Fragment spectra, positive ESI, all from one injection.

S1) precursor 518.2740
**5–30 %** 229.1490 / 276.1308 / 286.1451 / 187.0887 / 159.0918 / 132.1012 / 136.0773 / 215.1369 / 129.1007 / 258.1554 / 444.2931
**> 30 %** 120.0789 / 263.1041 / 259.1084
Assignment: Low-mass fragments fit 132.1012 C6H14NO2+. No formula scored well. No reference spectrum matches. Eluted at 3.7 min.

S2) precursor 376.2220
**5–30 %** 158.1163 [C8H16NO2+] / 186.0961 / 264.1381 [C18H18NO+] / 116.1053 / 197.1261 / 229.1543 [C11H21N2O3+] / 83.0475 / 130.0649 [C9H8N+] / 308.1524 / 116.0800 / 231.1158 [C18H15+]
**> 30 %** 120.0803 [C8H10N+] / 263.1380 [C14H19N2O3+] / 110.0702 [C5H8N3+]
Assignment: Tentative composition C20H30N3O4+. Eluted at 3.7 min.

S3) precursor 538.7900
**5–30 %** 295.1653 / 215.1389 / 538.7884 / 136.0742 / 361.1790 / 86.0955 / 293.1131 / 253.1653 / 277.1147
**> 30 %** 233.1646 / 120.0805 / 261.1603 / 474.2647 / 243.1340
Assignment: Low-mass fragments fit 120.0805 C8H10N+, 86.0955 C5H12N+. Commonly read as 120.0805 (phenylalanine immonium), though other structures fit. No formula scored well. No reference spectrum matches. Eluted at 3.8 min.

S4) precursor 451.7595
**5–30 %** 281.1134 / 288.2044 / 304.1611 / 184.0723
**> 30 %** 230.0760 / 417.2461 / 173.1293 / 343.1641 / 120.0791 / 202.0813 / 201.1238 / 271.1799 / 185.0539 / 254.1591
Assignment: No formula scored well. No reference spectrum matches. Eluted at 3.8 min.

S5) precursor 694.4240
**5–30 %** 242.1496 [C11H20N3O3+] / 342.1993 / 120.0824 / 563.3403 / 444.2846 [C25H38N3O4+]
**> 30 %** 694.4227 [precursor] / 251.1500 [C12H19N4O2+] / 379.2074 / 361.1980 / 187.1064 [C8H15N2O3+] / 229.1173 [C10H17N2O4+] / 492.2946 / 110.0718 / 223.1577
Assignment: Likely formula C32H55N9O8 ([M+H]+, ion C32H56N9O8+). Eluted at 3.8 min.

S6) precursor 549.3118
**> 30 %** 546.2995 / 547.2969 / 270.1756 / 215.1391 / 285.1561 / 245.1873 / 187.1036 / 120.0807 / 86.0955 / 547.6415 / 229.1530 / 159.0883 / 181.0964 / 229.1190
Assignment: Low-mass fragments fit 120.0807 C8H10N+, 86.0955 C5H12N+. Commonly read as 120.0807 (phenylalanine immonium), 86.0955 (leucine or isoleucine immonium), though other structures fit. No formula scored well. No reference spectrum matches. Eluted at 3.8 min.

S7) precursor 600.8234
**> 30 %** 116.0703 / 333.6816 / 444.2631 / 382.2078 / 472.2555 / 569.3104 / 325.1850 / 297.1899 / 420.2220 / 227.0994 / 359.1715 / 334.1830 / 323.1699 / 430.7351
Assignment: Low-mass fragments fit 116.0703 C5H10NO2+. No formula scored well. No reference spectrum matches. Eluted at 3.8 min.

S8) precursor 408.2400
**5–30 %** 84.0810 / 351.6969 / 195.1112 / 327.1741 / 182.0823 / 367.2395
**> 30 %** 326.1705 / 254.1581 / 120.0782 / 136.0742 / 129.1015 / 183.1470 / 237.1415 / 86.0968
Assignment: Low-mass fragments fit 84.0810 C5H10N+. Commonly read as 84.0810 (lysine or pipecolate immonium), though other structures fit. No formula scored well. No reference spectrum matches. Eluted at 3.8 min.

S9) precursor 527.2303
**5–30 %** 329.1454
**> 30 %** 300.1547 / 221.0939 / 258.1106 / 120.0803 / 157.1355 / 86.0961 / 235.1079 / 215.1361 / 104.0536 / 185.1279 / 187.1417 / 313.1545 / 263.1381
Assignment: Low-mass fragments fit 120.0803 C8H10N+, 86.0961 C5H12N+. Commonly read as 120.0803 (phenylalanine immonium), 86.0961 (leucine or isoleucine immonium), though other structures fit. No formula scored well. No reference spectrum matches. Eluted at 3.8 min.

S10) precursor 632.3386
**5–30 %** 159.0902 [C10H11N2+] / 213.1570 / 201.1231 [C9H17N2O3+] / 342.2018 / 255.1481 [C16H19N2O+] / 185.1638 [C10H21N2O+] / 632.3352 [precursor] / 265.1179 / 136.0749 [C8H10NO+] / 315.1656 [C13H23N4O5+] / 187.0843 [C9H9N5+•] / 295.1610
**> 30 %** 272.1754 [C16H22N3O+] / 300.1610 [C7H22N7O6+]
Assignment: Likely formula C30H45N7O8 ([M+H]+, ion C30H46N7O8+). Eluted at 3.9 min.

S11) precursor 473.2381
**5–30 %** 231.1088 / 136.0737 [C6H8N4+•] / 232.1176 [C10H18NO5+] / 244.1115 [C18H14N+] / 183.1141 / 86.0945 / 229.1187 / 130.0644 [C9H8N+] / 216.1430 / 216.1146 / 200.1365
**> 30 %** 215.1387 [C10H19N2O3+] / 201.1238 / 120.0796 [C8H10N+]
Assignment: Likely formula C24H32N4O6 ([M+H]+, ion C24H33N4O6+). Eluted at 3.9 min.
Candidates, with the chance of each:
CC(C)C(NC(=O)C1CCCN1C(=O)C(Cc1ccccc1)NC(=O)C1CCC(=O)N1)C(=O)O as [M+H]+ (in silico): 17%
CC(C)C(NC(=O)C1CCCN1C(=O)C(Cc1ccccc1)NC(=O)C(N)CCC(=O)O)C(=O)O as [M+H-H2O]+ (in silico): 3%
something else: 80%

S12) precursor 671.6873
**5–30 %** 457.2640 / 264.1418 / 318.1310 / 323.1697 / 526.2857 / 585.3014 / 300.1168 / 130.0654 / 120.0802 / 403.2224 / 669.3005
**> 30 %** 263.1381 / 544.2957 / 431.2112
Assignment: Low-mass fragments fit 120.0802 C8H10N+. No formula scored well. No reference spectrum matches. Eluted at 4.0 min.

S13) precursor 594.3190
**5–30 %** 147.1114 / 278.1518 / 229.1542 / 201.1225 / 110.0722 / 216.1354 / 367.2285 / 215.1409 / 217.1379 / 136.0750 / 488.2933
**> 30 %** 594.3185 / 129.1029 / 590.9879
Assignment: Low-mass fragments fit 147.1114 C6H15N2O2+, 136.0750 C8H10NO+. Commonly read as 136.0750 (tyrosine immonium), though other structures fit. No formula scored well. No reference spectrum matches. Eluted at 4.0 min.

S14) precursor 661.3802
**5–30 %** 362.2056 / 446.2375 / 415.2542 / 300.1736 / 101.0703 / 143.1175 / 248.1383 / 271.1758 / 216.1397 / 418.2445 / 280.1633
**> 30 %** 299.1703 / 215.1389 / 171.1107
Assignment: Low-mass fragments fit 143.1175 C7H15N2O+, 101.0703 C4H9N2O+. No formula scored well. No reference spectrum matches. Eluted at 4.0 min.

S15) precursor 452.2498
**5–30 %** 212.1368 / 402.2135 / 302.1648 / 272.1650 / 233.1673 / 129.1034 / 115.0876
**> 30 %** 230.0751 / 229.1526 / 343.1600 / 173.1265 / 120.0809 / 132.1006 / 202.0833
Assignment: Tentative composition C20H38NO10+. This spectrum alone may not be enough to confirm it. Some main peaks are unassigned, so the spectrum may be mixed. Eluted at 4.0 min.

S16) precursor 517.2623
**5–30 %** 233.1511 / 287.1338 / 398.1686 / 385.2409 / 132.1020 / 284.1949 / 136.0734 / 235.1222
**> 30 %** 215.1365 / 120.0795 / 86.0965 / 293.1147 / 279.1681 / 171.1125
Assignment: Low-mass fragments fit 132.1020 C6H14NO2+, 120.0795 C8H10N+, 86.0965 C5H12N+. Commonly read as 120.0795 (phenylalanine immonium), 86.0965 (leucine or isoleucine immonium), though other structures fit. No formula scored well. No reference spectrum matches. Eluted at 4.0 min.

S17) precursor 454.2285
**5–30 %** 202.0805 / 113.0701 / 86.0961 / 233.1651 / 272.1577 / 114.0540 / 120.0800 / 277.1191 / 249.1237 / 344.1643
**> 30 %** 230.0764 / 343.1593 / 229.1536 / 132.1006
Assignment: Low-mass fragments fit 120.0800 C8H10N+, 114.0540 C5H8NO2+, 113.0701 C5H9N2O+, 86.0961 C5H12N+. Commonly read as 120.0800 (phenylalanine immonium), 86.0961 (leucine or isoleucine immonium), though other structures fit. No formula scored well. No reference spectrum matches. Eluted at 4.1 min.

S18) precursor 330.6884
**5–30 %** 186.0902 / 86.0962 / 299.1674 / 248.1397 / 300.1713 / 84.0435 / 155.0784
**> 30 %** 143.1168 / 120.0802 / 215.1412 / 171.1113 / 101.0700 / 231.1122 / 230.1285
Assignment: Low-mass fragments fit 120.0802 C8H10N+, 101.0700 C4H9N2O+, 86.0962 C5H12N+, 84.0435 C4H6NO+. Commonly read as 120.0802 (phenylalanine immonium), 86.0962 (leucine or isoleucine immonium), 84.0435 (glutamate or glutamine fragment), though other structures fit. No formula scored well. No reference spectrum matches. Eluted at 4.1 min.

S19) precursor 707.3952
**5–30 %** 406.1982 / 537.2903 [C26H41N4O8+] / 414.2424 / 424.2011 [C15H30N5O9+] / 284.1949 [C14H26N3O3+] / 548.3149 [C25H46N3O10+] / 295.1692 [C20H23O2+] / 415.2620 / 243.1335 / 577.3057 [C28H43N5O8+•] / 263.1394 [C17H17N3+•]
**> 30 %** 707.3945 [precursor] / 413.2380 / 576.3070 [C33H42N3O6+]
Assignment: Likely formula C34H54N6O10 ([M+H]+, ion C34H55N6O10+). A better scan would help confirm this. Eluted at 4.1 min.

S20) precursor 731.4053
**5–30 %** 518.2737 [C28H40NO8+] / 489.2824 / 562.3204 [C28H44N5O7+] / 299.1698 / 387.1753 / 242.1483 [C11H20N3O3+] / 416.2526 / 280.1613 [C9H22N5O5+]
**> 30 %** 517.2751 / 370.2081 / 415.2551 / 362.2048 [C19H28N3O4+] / 731.4080 [precursor] / 215.1372 [C10H19N2O3+]
Assignment: Tentative composition C35H55N8O9+. A better scan would help confirm this. Eluted at 4.1 min.

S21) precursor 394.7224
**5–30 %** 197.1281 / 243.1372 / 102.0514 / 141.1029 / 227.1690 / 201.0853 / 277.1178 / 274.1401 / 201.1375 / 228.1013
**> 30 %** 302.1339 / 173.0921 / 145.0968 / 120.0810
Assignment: Low-mass fragments fit 145.0968 C6H13N2O2+, 120.0810 C8H10N+. Commonly read as 120.0810 (phenylalanine immonium), though other structures fit. No formula scored well. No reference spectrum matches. Eluted at 4.1 min.

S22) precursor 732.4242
**5–30 %** 562.3228 / 185.0922 [C8H13N2O3+] / 280.1667 / 318.1777 / 298.1772 [C15H20N7+] / 231.1694 [C11H23N2O3+] / 732.4272 [precursor] / 615.3459 [C31H47N6O7+] / 120.0777 / 372.1918 / 427.2327 / 215.1361
**> 30 %** 415.2529 [C19H35N4O6+] / 416.2551
Assignment: Likely formula C36H57N7O9 ([M+H]+, ion C36H58N7O9+). Eluted at 4.2 min.

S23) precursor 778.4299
**5–30 %** 537.3008 / 485.2762 / 456.2833 [C26H38N3O4+] / 342.2004 [C16H28N3O5+] / 413.2426 / 385.2111
**> 30 %** 242.1502 / 484.2749 / 355.2309 / 327.2382 [C16H31N4O3+] / 243.1294 [C6H19N4O6+] / 778.4363 [precursor] / 647.3370 / 295.1662 [C16H19N6+]
Assignment: Likely formula C37H59N7O11 ([M+H]+, ion C37H60N7O11+). A better scan would help confirm this. Eluted at 4.2 min.

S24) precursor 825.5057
**≤ 5 %** 822.9194 / 398.2138 / 120.0799 / 215.1407
**5–30 %** 825.5037 [precursor] / 487.2608 / 284.1230 / 397.2039 / 623.3729 [C30H51N6O8+] / 227.1767 / 599.3402 / 600.3456 [C29H50N3O10+] / 736.4565 [C36H62N7O9+]
**> 30 %** 486.2555
Assignment: Tentative composition C39H69N8O11+. Eluted at 4.2 min.

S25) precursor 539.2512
**5–30 %** 231.1174 / 136.0733 / 264.1422 / 235.1030 [C7H15N4O5+] / 110.0703 [C5H8N3+] / 86.0945 / 185.1248 / 186.1342 / 200.1457 / 249.1628 [C19H21+] / 537.2603 / 132.1039
**> 30 %** 120.0803 [C8H10N+] / 263.1375 [C14H19N2O3+]
Assignment: Tentative composition C28H35N4O7+. A better scan would help confirm this. Eluted at 4.2 min.

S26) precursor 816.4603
**5–30 %** 586.3354 [C33H48NO8+] / 300.1692 [C17H22N3O2+] / 272.1741 [C16H22N3O+] / 727.4152 / 297.1554 / 410.2376 / 483.2345 / 517.2896
**> 30 %** 816.4597 [precursor] / 614.3295 / 315.1664 / 596.3233 / 428.2495 / 501.2408
Assignment: Tentative composition C39H62N9O10+. Eluted at 4.2 min.

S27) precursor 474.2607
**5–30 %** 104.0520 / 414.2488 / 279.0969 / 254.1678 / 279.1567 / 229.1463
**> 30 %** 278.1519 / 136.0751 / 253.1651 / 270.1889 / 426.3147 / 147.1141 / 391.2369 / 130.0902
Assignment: Low-mass fragments fit 136.0751 C8H10NO+. Commonly read as 136.0751 (tyrosine immonium), though other structures fit. No formula scored well. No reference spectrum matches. Eluted at 4.2 min.

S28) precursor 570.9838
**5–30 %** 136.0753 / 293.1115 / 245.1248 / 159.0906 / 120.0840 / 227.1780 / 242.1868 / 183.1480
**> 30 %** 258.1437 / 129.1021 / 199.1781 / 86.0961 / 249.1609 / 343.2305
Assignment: Low-mass fragments fit 159.0906 C10H11N2+, 136.0753 C8H10NO+, 129.1021 C6H13N2O+, 86.0961 C5H12N+. Commonly read as 159.0906 (tryptophan immonium), 136.0753 (tyrosine immonium), 86.0961 (leucine or isoleucine immonium), though other structures fit. No formula scored well. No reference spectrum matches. Eluted at 4.2 min.

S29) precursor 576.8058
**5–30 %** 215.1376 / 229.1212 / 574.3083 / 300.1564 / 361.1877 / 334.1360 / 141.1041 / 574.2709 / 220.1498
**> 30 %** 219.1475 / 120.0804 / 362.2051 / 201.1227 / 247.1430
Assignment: Low-mass fragments fit 120.0804 C8H10N+. Commonly read as 120.0804 (phenylalanine immonium), though other structures fit. No formula scored well. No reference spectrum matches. Eluted at 4.2 min.

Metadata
Source: Homo sapiens
Acquired on: maXis
Method: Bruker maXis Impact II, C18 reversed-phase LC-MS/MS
Clinical group: cystic fibrosis
Extract: ethyl acetate and methanol
Material: sputum
Data set: Longitudinal CF Sputum Samples
Tags: Cystic Fibrosis
Repository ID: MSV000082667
